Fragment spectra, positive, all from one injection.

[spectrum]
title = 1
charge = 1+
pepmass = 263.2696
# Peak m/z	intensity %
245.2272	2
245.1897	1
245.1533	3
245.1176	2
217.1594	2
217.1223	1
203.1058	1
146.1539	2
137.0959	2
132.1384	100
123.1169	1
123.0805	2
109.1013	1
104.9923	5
Tentative composition C14H35N2O2+. Estimated probability 0.74. Retention time: 19.9 min.
Assigned peaks: 132.1384 = C7H18NO+

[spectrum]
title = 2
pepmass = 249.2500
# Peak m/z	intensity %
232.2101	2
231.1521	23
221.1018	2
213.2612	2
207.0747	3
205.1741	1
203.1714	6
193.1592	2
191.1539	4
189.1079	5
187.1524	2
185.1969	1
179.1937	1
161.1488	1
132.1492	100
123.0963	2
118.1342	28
Not annotated. Retention time: 19.9 min.

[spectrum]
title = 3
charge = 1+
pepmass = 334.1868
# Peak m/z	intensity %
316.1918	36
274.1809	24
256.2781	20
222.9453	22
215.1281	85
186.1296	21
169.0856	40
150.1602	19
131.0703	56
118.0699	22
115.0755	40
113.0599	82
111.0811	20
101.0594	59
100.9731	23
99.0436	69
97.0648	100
Low-mass fragments fit 131.0703 C6H11O3+, 115.0755 C6H11O2+, 113.0599 C6H9O2+, 101.0594 C5H9O2+, 97.0648 C6H9O+. Retention time: 20.3 min.

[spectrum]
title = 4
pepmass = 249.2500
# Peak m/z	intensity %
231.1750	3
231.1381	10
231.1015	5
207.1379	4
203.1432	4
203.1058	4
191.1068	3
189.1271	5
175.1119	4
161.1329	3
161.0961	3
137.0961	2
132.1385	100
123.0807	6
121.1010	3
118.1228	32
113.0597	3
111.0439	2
No annotation. Retention time: 20.1 min.

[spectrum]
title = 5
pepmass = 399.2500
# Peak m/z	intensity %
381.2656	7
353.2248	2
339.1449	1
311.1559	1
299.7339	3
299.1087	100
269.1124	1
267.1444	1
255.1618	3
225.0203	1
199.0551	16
The ion is C18H40O7P+. A better scan would help confirm this. Much of the strong signal is not assigned to this ion. Retention time: 20.0 min.

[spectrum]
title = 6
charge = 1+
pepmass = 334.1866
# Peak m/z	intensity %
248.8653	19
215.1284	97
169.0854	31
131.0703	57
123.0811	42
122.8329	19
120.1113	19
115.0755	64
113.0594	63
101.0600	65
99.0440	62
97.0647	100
Low-mass fragments fit 131.0703 C6H11O3+, 115.0755 C6H11O2+, 113.0594 C6H9O2+, 101.0600 C5H9O2+, 99.0440 C5H7O2+, 97.0647 C6H9O+. Retention time: 20.0 min.

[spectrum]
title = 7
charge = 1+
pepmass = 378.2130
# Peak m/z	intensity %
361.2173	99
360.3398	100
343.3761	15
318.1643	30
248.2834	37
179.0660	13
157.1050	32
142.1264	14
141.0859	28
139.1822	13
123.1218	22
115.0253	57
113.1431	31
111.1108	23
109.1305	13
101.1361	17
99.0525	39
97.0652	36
Tentative composition C17H32NO8+. A better scan would help confirm this. Retention time: 20.3 min.

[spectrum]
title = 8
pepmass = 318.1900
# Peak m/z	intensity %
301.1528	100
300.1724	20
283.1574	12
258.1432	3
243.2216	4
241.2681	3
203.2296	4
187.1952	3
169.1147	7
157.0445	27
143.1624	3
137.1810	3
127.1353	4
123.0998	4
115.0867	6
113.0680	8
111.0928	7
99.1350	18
The ion is C15H28NO6+. A better scan would help confirm this. Retention time: 20.2 min.

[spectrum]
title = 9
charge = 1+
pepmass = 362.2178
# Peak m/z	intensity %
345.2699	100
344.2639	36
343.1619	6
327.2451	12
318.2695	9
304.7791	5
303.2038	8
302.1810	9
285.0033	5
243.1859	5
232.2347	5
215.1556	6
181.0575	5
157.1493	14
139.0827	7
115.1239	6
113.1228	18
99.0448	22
Tentative composition C17H32NO7+. A better scan would help confirm this. Retention time: 20.0 min.

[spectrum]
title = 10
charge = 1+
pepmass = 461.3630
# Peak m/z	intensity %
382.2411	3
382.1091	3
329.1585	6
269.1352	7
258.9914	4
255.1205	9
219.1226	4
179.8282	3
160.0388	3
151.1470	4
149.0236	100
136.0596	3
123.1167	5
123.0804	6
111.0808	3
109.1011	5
C29H49O4+; most likely C29H48O4 as [M+H]+. No structure assigned. A better scan would help confirm this. Estimated probability 0.89. Retention time: 19.9 min.
Assigned peaks: 149.0236 = C8H5O3+; 123.1167 = C9H15+; 123.0804 = C8H11O+; 109.1011 = C8H13+

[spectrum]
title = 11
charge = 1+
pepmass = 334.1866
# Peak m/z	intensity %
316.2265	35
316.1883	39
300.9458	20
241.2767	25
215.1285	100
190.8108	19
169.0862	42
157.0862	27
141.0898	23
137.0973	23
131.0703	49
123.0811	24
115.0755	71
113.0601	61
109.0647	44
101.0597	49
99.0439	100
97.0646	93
Low-mass fragments fit 169.0862 C9H13O3+, 157.0862 C8H13O3+, 131.0703 C6H11O3+, 115.0755 C6H11O2+, 113.0601 C6H9O2+, 109.0647 C7H9O+, 101.0597 C5H9O2+, 99.0439 C5H7O2+, 97.0646 C6H9O+. Retention time: 20.2 min.

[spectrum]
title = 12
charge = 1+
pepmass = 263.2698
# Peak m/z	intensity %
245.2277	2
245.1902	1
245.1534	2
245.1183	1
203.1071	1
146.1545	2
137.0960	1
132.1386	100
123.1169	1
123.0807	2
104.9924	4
Tentative composition C14H35N2O2+. Estimated probability 0.74. Retention time: 20.1 min.
Assigned peaks: 132.1386 = C7H18NO+

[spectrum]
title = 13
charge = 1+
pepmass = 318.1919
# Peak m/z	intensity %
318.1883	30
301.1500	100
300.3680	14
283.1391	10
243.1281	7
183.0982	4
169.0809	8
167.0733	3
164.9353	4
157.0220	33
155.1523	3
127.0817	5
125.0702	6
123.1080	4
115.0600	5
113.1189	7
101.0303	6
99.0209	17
The ion is C15H28NO6+. A better scan would help confirm this. Retention time: 19.8 min.

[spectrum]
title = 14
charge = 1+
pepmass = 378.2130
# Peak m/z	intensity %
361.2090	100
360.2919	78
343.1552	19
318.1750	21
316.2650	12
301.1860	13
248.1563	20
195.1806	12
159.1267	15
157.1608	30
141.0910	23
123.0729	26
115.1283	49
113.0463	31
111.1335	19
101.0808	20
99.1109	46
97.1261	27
Low-mass fragments fit 141.0910 C8H13O2+. Retention time: 19.9 min.

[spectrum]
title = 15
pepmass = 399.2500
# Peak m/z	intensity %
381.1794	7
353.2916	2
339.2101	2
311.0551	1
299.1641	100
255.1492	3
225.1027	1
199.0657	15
The ion is C18H40O7P+. A better scan would help confirm this. Retention time: 20.2 min.

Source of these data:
Instrument: LTQ Velos ETD
Run type: blank
Method: LC-MS/MS lipidomics, positive mode
Study: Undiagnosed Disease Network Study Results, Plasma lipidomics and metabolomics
